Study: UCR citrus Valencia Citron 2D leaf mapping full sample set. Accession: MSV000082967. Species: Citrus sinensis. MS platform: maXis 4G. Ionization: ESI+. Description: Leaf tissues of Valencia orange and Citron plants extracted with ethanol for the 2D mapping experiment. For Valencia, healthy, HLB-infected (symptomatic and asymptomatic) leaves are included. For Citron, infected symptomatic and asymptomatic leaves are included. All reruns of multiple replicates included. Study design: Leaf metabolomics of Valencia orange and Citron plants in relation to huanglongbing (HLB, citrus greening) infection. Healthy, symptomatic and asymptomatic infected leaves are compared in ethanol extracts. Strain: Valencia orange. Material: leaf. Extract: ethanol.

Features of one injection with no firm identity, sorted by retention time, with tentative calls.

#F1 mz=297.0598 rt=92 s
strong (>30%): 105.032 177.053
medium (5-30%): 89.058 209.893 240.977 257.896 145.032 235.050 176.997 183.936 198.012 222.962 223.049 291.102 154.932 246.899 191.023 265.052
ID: C13H13O8+; most likely C13H12O8 as [M+H]+. No structure assigned. A better scan would help confirm this.
Possible structures for C13H12O8 [M+H]+ (probability): 8% 2-(2-benzoyloxy-2-oxoethyl)-2-hydroxybutanedioic acid, O=C(O)CC(O)(CC(=O)OC(=O)c1ccccc1)C(=O)O; 5% 2-benzoyloxypropane-1,2,3-tricarboxylic acid, O=C(O)CC(CC(=O)O)(OC(=O)c1ccccc1)C(=O)O; 87% other
Peak formulas, by exact mass: m/z 177.053 C10H9O3+; m/z 105.032 C7H5O+

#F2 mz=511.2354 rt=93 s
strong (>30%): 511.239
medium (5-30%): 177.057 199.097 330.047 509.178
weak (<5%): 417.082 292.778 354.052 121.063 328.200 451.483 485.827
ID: The ion is C20H40NaO13+. This ion alone may not settle the call.

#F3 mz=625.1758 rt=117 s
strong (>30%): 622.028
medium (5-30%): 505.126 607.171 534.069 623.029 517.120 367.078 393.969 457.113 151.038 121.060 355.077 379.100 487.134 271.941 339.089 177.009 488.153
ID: The ion is C28H33O16+. A better scan would help confirm this. Much of the strong signal is not assigned to this ion.

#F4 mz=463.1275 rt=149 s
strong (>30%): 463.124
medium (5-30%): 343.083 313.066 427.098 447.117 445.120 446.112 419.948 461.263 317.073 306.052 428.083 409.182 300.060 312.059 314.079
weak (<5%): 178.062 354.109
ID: The ion is C22H23O11+. A better scan would help confirm this.

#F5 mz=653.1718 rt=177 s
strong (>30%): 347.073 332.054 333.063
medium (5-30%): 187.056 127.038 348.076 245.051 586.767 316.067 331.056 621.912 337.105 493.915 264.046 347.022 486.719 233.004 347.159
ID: Tentative composition C29H33O17+.
Peak formulas, by exact mass: m/z 347.073 C17H15O8+; m/z 347.022 C12H11O12+; m/z 337.105 C20H17O5+; m/z 333.063 C9H17O13+; m/z 331.056 C20H11O5+; m/z 245.051 C6H13O10+; m/z 127.038 C6H7O3+

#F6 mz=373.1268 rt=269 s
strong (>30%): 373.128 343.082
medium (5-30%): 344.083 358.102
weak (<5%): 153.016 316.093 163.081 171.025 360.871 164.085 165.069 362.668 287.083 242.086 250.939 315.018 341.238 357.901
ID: C20H21O7+; most likely C20H20O7 as [M+H]+. No structure assigned.
Peak formulas, by exact mass: m/z 373.128 C20H21O7+ (precursor); m/z 343.082 C18H15O7+ (loss of C2H6); m/z 165.069 C13H9+

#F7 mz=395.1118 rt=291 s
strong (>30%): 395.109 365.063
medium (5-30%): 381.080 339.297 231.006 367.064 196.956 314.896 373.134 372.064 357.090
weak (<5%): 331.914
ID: The ion is C20H20NaO7+. A better scan would help confirm this.

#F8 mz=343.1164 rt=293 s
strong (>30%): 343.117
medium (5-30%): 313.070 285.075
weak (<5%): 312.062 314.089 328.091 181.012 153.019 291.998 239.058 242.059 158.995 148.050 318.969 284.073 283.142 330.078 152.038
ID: C19H19O6+; most likely C19H18O6 as [M+H]+. No structure assigned.
Possible structures for C19H18O6 [M+H]+ (probability): 37% 6-Demethoxytangeretin, COc1ccc(-c2cc(=O)c3c(OC)cc(OC)c(OC)c3o2)cc1; 63% other
Peak formulas, by exact mass: m/z 343.117 C19H19O6+ (precursor); m/z 313.070 C17H13O6+ (loss of C2H6); m/z 285.075 C16H13O5+ (loss of C3H6O); m/z 181.012 C8H5O5+; m/z 153.019 C7H5O4+

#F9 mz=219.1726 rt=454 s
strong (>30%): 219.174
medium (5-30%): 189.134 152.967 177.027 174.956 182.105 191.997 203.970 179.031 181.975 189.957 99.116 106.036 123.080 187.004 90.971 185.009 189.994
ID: Tentative composition C15H23O+. A better scan would help confirm this. Much of the strong signal is not assigned to this ion.

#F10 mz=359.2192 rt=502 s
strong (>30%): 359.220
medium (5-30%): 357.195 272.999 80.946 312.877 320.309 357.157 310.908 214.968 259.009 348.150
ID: Tentative composition C22H31O4+. A better scan would help confirm this.

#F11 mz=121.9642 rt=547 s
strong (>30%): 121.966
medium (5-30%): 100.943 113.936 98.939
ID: Reads as inorganic or metal-containing ion. A better scan would help confirm this.

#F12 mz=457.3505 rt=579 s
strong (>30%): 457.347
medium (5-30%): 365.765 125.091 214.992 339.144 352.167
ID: The ion is C24H50NaO6+. This ion alone may not settle the call.

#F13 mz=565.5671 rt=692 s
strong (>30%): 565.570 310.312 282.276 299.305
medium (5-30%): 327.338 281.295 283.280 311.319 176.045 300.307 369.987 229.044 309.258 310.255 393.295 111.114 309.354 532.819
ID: [M+H]+ of C36H72N2O2; a weak lead is N-[2-(hexadecanoylamino)ethyl]octadecanamide, CCCCCCCCCCCCCCCCCC(=O)NCCNC(=O)CCCCCCCCCCCCCCC or something close to it.
Possible structures for C36H72N2O2 [M+H]+ (probability): 70% N-[2-(hexadecanoylamino)ethyl]octadecanamide, CCCCCCCCCCCCCCCCCC(=O)NCCNC(=O)CCCCCCCCCCCCCCC; 30% other
Peak formulas, by exact mass: m/z 565.570 C36H73N2O2+ (precursor); m/z 327.338 C20H43N2O+; m/z 310.312 C20H40NO+; m/z 299.305 C18H39N2O+; m/z 282.276 C18H36NO+; m/z 281.295 C18H37N2+

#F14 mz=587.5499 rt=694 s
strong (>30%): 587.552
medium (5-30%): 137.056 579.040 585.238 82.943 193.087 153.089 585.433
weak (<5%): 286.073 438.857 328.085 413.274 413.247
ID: The ion is C36H72N2NaO2+. This ion alone may not settle the call.

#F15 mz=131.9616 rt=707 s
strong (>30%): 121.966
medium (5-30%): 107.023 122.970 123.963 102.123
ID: Reads as inorganic or metal-containing ion. A better scan would help confirm this.

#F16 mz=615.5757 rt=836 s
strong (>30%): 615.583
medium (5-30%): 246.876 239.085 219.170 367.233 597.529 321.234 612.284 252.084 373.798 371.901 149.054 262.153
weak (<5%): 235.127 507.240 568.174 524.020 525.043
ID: Tentative composition C38H76N2NaO2+. This ion alone may not settle the call.

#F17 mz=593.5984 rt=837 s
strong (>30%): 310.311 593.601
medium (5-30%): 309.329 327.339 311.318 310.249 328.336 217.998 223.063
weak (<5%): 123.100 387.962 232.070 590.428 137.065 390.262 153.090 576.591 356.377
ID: Tentative composition C38H77N2O2+. Class: Fatty Acyls.
Possible structures for C38H76N2O2 [M+H]+ (probability): 44% CCCCCCCCCCCCCCCCCC(=O)NCCNC(=O)CCCCCCCCCCCCCCCCC; 56% other
Peak formulas, by exact mass: m/z 593.601 C38H77N2O2+ (precursor); m/z 327.339 C20H43N2O+; m/z 310.311 C20H40NO+; m/z 153.090 C9H13O2+

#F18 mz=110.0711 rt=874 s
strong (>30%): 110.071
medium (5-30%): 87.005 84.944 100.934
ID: C5H8N3+; most likely C5H7N3 as [M+H]+. No structure assigned.
